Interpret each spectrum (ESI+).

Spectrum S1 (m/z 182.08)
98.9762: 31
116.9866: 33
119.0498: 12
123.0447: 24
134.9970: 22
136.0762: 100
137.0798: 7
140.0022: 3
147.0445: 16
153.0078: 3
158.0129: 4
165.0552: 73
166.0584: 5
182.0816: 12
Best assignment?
Low-mass fragments fit 136.0762 C8H10NO+, 123.0447 C7H7O2+. Observed at 10.0 min.

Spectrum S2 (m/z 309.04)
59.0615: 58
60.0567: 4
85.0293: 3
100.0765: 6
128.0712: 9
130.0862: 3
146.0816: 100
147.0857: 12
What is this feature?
Low-mass fragments fit 146.0816 C6H12NO3+, 128.0712 C6H10NO2+, 100.0765 C5H10NO+. Observed at 10.0 min.

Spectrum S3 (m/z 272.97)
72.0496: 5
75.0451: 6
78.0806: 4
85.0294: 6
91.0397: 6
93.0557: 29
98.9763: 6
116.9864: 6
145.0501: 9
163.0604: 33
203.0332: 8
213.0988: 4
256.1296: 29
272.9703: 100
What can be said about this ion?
No annotation. Observed at 10.1 min.

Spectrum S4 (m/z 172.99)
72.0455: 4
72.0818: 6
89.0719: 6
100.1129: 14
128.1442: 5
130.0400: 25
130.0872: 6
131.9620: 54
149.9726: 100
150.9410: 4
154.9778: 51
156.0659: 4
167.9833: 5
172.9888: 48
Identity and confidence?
Reads as inorganic or metal-containing ion. Observed at 10.1 min.

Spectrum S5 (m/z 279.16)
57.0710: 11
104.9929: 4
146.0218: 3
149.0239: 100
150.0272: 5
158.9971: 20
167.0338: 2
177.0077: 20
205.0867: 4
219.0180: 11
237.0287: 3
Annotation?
Not annotated. Observed at 10.1 min.

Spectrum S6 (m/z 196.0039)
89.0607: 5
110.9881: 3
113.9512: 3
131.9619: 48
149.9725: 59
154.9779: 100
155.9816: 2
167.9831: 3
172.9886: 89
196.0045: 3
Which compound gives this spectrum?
Reads as inorganic or metal-containing ion. Observed at 10.1 min.

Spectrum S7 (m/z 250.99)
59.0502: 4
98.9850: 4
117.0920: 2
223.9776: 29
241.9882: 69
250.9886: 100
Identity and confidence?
Reads as inorganic or metal-containing ion. Observed at 10.1 min.

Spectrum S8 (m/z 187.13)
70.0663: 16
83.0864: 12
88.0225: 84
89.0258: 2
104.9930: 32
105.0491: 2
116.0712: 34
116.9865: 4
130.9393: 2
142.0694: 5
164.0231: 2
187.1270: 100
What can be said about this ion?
Not annotated. Observed at 10.1 min.

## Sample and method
Organism or sample type: Avena barbata
Mass spectrometer: Q Exactive
Preparation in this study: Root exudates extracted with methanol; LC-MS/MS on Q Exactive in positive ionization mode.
Sample metadata: extract: methanol; material: root exudate; setting: hydroponic culture; time: 3 weeks; method: positive mode, MS/MS, Q Exactive
Title: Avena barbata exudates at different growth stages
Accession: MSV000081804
